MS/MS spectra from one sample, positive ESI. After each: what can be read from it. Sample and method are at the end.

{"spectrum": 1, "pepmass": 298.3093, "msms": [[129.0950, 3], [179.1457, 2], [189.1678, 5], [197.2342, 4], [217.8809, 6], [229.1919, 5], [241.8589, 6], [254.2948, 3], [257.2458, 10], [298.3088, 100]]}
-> Best ion formula, uncertain: C19H40NO+. This scan alone may not settle the call. Retention 8.2 min.

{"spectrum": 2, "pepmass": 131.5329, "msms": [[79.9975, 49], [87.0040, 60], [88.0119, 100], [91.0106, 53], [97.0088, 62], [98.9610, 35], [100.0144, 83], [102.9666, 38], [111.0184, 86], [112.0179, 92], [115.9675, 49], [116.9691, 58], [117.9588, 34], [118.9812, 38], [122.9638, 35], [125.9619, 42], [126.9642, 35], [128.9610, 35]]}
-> Not annotated. Retention 10.0 min.

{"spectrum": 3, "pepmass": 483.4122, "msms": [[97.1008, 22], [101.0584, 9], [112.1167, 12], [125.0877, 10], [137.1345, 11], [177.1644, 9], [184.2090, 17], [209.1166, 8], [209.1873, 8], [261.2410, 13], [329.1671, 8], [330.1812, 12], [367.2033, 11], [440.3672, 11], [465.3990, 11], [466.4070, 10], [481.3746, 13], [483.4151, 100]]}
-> Precursor loses H2O to 465.3990. Fragments with one fitting formula: 97.1008 C7H13+. Retention 8.6 min.

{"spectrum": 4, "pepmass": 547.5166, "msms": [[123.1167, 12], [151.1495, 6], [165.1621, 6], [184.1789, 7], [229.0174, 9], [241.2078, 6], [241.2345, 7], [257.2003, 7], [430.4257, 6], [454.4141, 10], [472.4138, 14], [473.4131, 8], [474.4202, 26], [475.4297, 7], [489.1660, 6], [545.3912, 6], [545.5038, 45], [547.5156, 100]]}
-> Fragments with one fitting formula: 123.1167 C9H15+. Tentative formulas, best first: C35H67N2O2+ (score 0.10, explains 39%). Retention 8.3 min.

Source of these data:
Sample origin: Homo sapiens
Mass spectrometer: maXis
Study design: Saliva from children with severe dental caries and caries-free children was profiled by untargeted LC-MS/MS to check whether small-molecule profiles differ with oral health status. The results were compared with biosynthetic gene clusters predicted from oral metagenomes.
Preparation in this study: Saliva extracted with methanol-water (4:1); reverse-phase C18 LC-MS/MS, positive electrospray ionisation, maXis QTOF; features processed with MZmine2 and GNPS.
Material: saliva
Clinical group: healthy, caries free
Dentition stage: Mixed
Extract: methanol-water (4:1)
Method: C18 reverse phase, ESI positive, maXis
Dataset: Children Saliva
Accession: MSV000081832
